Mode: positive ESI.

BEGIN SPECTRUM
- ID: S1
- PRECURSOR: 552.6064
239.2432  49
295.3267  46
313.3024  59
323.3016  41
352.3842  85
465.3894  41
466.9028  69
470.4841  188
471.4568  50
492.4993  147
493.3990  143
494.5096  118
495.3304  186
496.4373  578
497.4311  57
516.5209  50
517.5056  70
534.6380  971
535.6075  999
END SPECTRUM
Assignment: Best ion formula, uncertain: C37H78NO+. RT = 81.5 min

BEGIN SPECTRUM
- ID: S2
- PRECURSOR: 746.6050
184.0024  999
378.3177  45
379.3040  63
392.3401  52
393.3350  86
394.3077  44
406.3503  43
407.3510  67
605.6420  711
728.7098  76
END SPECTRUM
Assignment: Best ion formula, uncertain: C42H85NO7P+. RT = 61.9 min

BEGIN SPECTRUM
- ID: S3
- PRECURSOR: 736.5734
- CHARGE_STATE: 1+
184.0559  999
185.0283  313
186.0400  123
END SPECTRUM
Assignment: Ranked ion formulas (unconfirmed): C40H84NO6P2+ (95% of fragment height). RT = 55.2 min

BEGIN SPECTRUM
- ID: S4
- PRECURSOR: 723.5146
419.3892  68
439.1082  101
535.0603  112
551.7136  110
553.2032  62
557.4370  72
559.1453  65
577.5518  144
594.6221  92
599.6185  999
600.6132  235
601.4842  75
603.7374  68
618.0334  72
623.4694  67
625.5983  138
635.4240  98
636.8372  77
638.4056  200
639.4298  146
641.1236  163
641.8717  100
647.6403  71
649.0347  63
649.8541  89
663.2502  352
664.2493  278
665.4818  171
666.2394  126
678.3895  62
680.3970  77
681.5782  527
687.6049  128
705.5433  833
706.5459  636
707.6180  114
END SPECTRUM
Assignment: Best ion formula, uncertain: C38H76O10P+. Much of the strong signal is not assigned to this ion. RT = 89.1 min

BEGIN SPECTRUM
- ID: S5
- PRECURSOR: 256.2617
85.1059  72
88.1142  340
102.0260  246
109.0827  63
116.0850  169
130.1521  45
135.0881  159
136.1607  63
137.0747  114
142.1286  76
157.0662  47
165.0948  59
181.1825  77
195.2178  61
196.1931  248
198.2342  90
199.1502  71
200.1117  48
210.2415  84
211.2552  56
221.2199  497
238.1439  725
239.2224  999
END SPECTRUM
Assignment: Best ion formula, uncertain: C16H34NO+. A better scan would help confirm this. Much of the strong signal is not assigned to this ion. RT = 57.1 min

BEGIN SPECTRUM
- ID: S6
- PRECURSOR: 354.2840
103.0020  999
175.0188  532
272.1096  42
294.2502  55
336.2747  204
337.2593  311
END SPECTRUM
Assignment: Mass differences fit NH3 to 337.2593, H2O to 336.2747. Fragments with one fitting formula: 103.0020 C3H3O4+. RT = 89.2 min

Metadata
Organism: Homo sapiens
Instrument: LTQ Orbitrap Velos
Study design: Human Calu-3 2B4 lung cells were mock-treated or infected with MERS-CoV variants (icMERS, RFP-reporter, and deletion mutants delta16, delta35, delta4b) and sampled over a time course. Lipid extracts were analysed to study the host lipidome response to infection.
Treatment: MERS-CoV delta35 mutant infection
Material: Calu-3 2B4 cells
Time: 12 hours
Method: lipidomics, positive mode
Data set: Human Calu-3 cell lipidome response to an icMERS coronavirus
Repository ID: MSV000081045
